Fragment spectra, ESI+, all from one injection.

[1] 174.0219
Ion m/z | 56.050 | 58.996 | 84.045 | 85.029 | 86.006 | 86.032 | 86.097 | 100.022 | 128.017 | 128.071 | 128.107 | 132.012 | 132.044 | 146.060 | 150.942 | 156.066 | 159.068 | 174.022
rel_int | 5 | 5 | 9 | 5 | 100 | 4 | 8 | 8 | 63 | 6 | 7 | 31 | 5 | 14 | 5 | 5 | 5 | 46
ann | C3H6N+ | C2H3S+ | C4H6NO+ (C2H2O2S lost) | C4H5O2+ (C2H3NOS lost) | C3H4NS+ (C3H4O3 lost) | - | - | C4H6NS+ (C2H2O3 lost) | C5H6NOS+ (CH2O2 lost) | - | - | C4H6NO2S+ (C2H2O lost) | - | - | - | - | - | precursor
-> Tentative composition C6H8NO3S+. Retention time: 45 s.
Chance of each structure for C6H7NO3S [M+H]+: CC(=O)C1=NC(C(=O)O)CS1 (in silico) (14%) | none of these (86%)

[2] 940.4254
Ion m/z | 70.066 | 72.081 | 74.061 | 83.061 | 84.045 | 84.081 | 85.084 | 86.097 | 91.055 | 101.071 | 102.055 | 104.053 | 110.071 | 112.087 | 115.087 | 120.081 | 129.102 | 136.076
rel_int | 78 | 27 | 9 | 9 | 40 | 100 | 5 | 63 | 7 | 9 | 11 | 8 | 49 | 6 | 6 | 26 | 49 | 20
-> By mass alone: 120.081 C8H10N+, 115.087 C5H11N2O+, 112.087 C5H10N3+, 110.071 C5H8N3+, 102.055 C4H8NO2+, 101.071 C4H9N2O+, 91.055 C7H7+, 86.097 C5H12N+, 84.081 C5H10N+, 84.045 C4H6NO+, 83.061 C4H7N2+, 74.061 C3H8NO+, 72.081 C4H10N+, 70.066 C4H8N+. Often a marker: 120.081 (phenylalanine immonium), 110.071 (histidine immonium), 86.097 (leucine or isoleucine immonium); isomers are possible. Retention time: 146 s.

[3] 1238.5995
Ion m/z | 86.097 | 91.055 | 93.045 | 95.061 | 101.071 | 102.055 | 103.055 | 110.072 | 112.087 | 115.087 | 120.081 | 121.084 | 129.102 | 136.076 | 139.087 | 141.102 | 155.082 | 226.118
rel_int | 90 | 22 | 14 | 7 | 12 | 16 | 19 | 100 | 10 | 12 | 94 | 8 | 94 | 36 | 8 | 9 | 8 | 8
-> By mass alone: 120.081 C8H10N+, 115.087 C5H11N2O+, 112.087 C5H10N3+, 110.072 C5H8N3+, 103.055 C8H7+, 102.055 C4H8NO2+, 101.071 C4H9N2O+, 95.061 C5H7N2+, 93.045 C5H5N2+, 91.055 C7H7+, 86.097 C5H12N+. Often a marker: 120.081 (phenylalanine immonium), 110.072 (histidine immonium), 91.055 (benzyl or tropylium); isomers are possible. Retention time: 146 s.

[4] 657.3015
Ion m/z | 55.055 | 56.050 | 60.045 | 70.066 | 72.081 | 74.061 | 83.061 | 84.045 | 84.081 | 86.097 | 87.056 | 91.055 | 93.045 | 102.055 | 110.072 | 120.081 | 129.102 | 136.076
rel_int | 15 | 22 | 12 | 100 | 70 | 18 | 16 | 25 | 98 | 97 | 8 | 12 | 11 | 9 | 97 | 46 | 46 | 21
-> By mass alone: 120.081 C8H10N+, 110.072 C5H8N3+, 102.055 C4H8NO2+, 93.045 C5H5N2+, 91.055 C7H7+, 87.056 C3H7N2O+, 86.097 C5H12N+, 84.081 C5H10N+, 84.045 C4H6NO+, 83.061 C4H7N2+, 74.061 C3H8NO+, 72.081 C4H10N+, 70.066 C4H8N+, 60.045 C2H6NO+, 56.050 C3H6N+, 55.055 C4H7+. Often a marker: 120.081 (phenylalanine immonium), 110.072 (histidine immonium), 86.097 (leucine or isoleucine immonium); isomers are possible. Retention time: 147 s.

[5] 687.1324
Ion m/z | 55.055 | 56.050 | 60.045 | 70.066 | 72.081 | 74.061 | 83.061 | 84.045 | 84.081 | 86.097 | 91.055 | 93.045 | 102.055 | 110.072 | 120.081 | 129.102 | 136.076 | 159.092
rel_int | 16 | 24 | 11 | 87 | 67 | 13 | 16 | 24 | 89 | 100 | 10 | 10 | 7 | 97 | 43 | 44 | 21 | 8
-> By mass alone: 159.092 C10H11N2+, 120.081 C8H10N+, 110.072 C5H8N3+, 102.055 C4H8NO2+, 93.045 C5H5N2+, 91.055 C7H7+, 86.097 C5H12N+, 84.081 C5H10N+, 84.045 C4H6NO+, 83.061 C4H7N2+, 74.061 C3H8NO+, 72.081 C4H10N+, 70.066 C4H8N+, 60.045 C2H6NO+, 56.050 C3H6N+, 55.055 C4H7+. Often a marker: 120.081 (phenylalanine immonium), 110.072 (histidine immonium), 86.097 (leucine or isoleucine immonium); isomers are possible. Retention time: 148 s.

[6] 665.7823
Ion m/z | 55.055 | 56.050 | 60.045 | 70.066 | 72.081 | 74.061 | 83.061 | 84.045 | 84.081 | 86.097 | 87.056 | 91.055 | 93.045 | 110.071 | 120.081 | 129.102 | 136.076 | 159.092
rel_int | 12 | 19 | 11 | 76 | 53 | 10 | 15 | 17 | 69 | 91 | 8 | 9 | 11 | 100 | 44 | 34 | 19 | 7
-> By mass alone: 159.092 C10H11N2+, 120.081 C8H10N+, 110.071 C5H8N3+, 93.045 C5H5N2+, 91.055 C7H7+, 87.056 C3H7N2O+, 86.097 C5H12N+, 84.081 C5H10N+, 84.045 C4H6NO+, 83.061 C4H7N2+, 74.061 C3H8NO+, 72.081 C4H10N+, 70.066 C4H8N+, 60.045 C2H6NO+, 56.050 C3H6N+, 55.055 C4H7+. Often a marker: 120.081 (phenylalanine immonium), 110.071 (histidine immonium), 86.097 (leucine or isoleucine immonium); isomers are possible. Retention time: 148 s.

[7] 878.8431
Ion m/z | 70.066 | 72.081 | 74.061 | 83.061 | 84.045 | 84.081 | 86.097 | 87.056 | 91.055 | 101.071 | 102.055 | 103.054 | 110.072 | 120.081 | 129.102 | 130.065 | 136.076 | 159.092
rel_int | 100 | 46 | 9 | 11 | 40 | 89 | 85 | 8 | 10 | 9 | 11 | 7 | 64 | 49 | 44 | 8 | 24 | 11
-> By mass alone: 159.092 C10H11N2+, 130.065 C9H8N+, 120.081 C8H10N+, 110.072 C5H8N3+, 103.054 C8H7+, 102.055 C4H8NO2+, 101.071 C4H9N2O+, 91.055 C7H7+, 87.056 C3H7N2O+, 86.097 C5H12N+, 84.081 C5H10N+, 84.045 C4H6NO+, 83.061 C4H7N2+, 74.061 C3H8NO+, 72.081 C4H10N+, 70.066 C4H8N+. Often a marker: 120.081 (phenylalanine immonium), 110.072 (histidine immonium), 86.097 (leucine or isoleucine immonium); isomers are possible. Retention time: 148 s.

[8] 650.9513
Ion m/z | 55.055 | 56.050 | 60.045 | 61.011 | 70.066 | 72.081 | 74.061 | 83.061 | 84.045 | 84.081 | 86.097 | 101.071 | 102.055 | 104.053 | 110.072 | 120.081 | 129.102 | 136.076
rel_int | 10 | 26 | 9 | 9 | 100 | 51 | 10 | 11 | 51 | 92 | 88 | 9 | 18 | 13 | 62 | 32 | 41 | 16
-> By mass alone: 120.081 C8H10N+, 110.072 C5H8N3+, 102.055 C4H8NO2+, 101.071 C4H9N2O+, 86.097 C5H12N+, 84.081 C5H10N+, 84.045 C4H6NO+, 83.061 C4H7N2+, 74.061 C3H8NO+, 72.081 C4H10N+, 70.066 C4H8N+, 60.045 C2H6NO+, 56.050 C3H6N+, 55.055 C4H7+. Often a marker: 120.081 (phenylalanine immonium), 110.072 (histidine immonium), 84.081 (lysine or pipecolate immonium); isomers are possible. Retention time: 148 s.

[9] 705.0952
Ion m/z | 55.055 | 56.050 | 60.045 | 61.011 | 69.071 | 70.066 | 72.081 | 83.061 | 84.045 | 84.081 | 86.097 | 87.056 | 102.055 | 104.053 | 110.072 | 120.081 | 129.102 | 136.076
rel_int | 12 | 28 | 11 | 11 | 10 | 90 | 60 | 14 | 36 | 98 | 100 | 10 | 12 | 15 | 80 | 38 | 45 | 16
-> By mass alone: 120.081 C8H10N+, 110.072 C5H8N3+, 102.055 C4H8NO2+, 87.056 C3H7N2O+, 86.097 C5H12N+, 84.081 C5H10N+, 84.045 C4H6NO+, 83.061 C4H7N2+, 72.081 C4H10N+, 70.066 C4H8N+, 69.071 C5H9+, 60.045 C2H6NO+, 56.050 C3H6N+, 55.055 C4H7+. Often a marker: 120.081 (phenylalanine immonium), 110.072 (histidine immonium), 86.097 (leucine or isoleucine immonium); isomers are possible. Retention time: 149 s.

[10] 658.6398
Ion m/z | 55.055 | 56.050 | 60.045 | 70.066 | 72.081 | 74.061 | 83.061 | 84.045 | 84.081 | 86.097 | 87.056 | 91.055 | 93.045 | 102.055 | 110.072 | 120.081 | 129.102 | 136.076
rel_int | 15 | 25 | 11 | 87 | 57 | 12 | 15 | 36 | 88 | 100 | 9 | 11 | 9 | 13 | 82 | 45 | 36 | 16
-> By mass alone: 120.081 C8H10N+, 110.072 C5H8N3+, 102.055 C4H8NO2+, 93.045 C5H5N2+, 91.055 C7H7+, 87.056 C3H7N2O+, 86.097 C5H12N+, 84.081 C5H10N+, 84.045 C4H6NO+, 83.061 C4H7N2+, 74.061 C3H8NO+, 72.081 C4H10N+, 70.066 C4H8N+, 60.045 C2H6NO+, 56.050 C3H6N+, 55.055 C4H7+. Often a marker: 120.081 (phenylalanine immonium), 110.072 (histidine immonium), 84.081 (lysine or pipecolate immonium); isomers are possible. Retention time: 149 s.

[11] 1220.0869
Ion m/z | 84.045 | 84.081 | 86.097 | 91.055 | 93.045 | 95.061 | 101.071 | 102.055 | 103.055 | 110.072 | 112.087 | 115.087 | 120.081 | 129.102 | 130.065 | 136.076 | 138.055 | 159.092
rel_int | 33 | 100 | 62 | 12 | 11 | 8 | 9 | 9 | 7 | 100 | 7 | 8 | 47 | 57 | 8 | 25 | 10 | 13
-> By mass alone: 159.092 C10H11N2+, 130.065 C9H8N+, 120.081 C8H10N+, 115.087 C5H11N2O+, 112.087 C5H10N3+, 110.072 C5H8N3+, 103.055 C8H7+, 102.055 C4H8NO2+, 101.071 C4H9N2O+, 95.061 C5H7N2+, 93.045 C5H5N2+, 91.055 C7H7+, 86.097 C5H12N+, 84.081 C5H10N+, 84.045 C4H6NO+. Often a marker: 120.081 (phenylalanine immonium), 110.072 (histidine immonium), 86.097 (leucine or isoleucine immonium); isomers are possible. Retention time: 151 s.

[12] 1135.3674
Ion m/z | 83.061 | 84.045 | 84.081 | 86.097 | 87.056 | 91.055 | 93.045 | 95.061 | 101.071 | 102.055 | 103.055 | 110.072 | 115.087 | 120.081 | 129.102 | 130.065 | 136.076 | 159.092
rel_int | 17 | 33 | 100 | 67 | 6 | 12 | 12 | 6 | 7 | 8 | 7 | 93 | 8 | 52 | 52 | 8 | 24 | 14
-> By mass alone: 159.092 C10H11N2+, 130.065 C9H8N+, 120.081 C8H10N+, 115.087 C5H11N2O+, 110.072 C5H8N3+, 103.055 C8H7+, 102.055 C4H8NO2+, 101.071 C4H9N2O+, 95.061 C5H7N2+, 93.045 C5H5N2+, 91.055 C7H7+, 87.056 C3H7N2O+, 86.097 C5H12N+, 84.081 C5H10N+, 84.045 C4H6NO+, 83.061 C4H7N2+. Often a marker: 120.081 (phenylalanine immonium), 110.072 (histidine immonium), 86.097 (leucine or isoleucine immonium); isomers are possible. Retention time: 152 s.

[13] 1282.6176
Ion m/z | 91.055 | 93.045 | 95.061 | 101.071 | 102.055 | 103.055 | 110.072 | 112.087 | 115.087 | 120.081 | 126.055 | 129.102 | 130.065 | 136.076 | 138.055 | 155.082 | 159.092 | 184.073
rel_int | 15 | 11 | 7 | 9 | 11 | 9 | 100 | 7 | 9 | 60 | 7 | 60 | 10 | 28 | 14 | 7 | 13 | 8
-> By mass alone: 159.092 C10H11N2+, 130.065 C9H8N+, 120.081 C8H10N+, 115.087 C5H11N2O+, 112.087 C5H10N3+, 110.072 C5H8N3+, 103.055 C8H7+, 102.055 C4H8NO2+, 101.071 C4H9N2O+, 95.061 C5H7N2+, 93.045 C5H5N2+, 91.055 C7H7+. Often a marker: 120.081 (phenylalanine immonium), 110.072 (histidine immonium); isomers are possible. Retention time: 153 s.

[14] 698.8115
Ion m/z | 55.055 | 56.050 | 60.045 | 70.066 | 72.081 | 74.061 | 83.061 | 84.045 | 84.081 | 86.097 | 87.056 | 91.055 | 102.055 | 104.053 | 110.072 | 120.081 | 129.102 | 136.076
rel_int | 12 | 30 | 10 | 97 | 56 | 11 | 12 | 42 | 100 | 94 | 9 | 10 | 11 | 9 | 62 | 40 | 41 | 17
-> By mass alone: 120.081 C8H10N+, 110.072 C5H8N3+, 102.055 C4H8NO2+, 91.055 C7H7+, 87.056 C3H7N2O+, 86.097 C5H12N+, 84.081 C5H10N+, 84.045 C4H6NO+, 83.061 C4H7N2+, 74.061 C3H8NO+, 72.081 C4H10N+, 70.066 C4H8N+, 60.045 C2H6NO+, 56.050 C3H6N+, 55.055 C4H7+. Often a marker: 120.081 (phenylalanine immonium), 110.072 (histidine immonium), 84.081 (lysine or pipecolate immonium); isomers are possible. Retention time: 156 s.

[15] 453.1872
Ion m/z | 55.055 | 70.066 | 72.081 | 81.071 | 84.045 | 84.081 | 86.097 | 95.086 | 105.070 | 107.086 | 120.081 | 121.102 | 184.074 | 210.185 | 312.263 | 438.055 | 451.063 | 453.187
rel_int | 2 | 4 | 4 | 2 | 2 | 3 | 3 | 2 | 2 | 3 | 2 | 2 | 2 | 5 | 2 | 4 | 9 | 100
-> By mass alone: 121.102 C9H13+, 120.081 C8H10N+, 107.086 C8H11+, 105.070 C8H9+, 95.086 C7H11+, 86.097 C5H12N+, 84.081 C5H10N+, 84.045 C4H6NO+, 81.071 C6H9+, 72.081 C4H10N+, 70.066 C4H8N+, 55.055 C4H7+. Often a marker: 120.081 (phenylalanine immonium), 84.081 (lysine or pipecolate immonium), 84.045 (glutamate or glutamine fragment); isomers are possible. Retention time: 166 s.

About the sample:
Organism or sample type: Golden Syrian hamster
Mass spectrometer: Q Exactive Plus
Method: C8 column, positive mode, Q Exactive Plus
Material: spleen
Treatment: antibiotics
Health: uninfected
Dataset: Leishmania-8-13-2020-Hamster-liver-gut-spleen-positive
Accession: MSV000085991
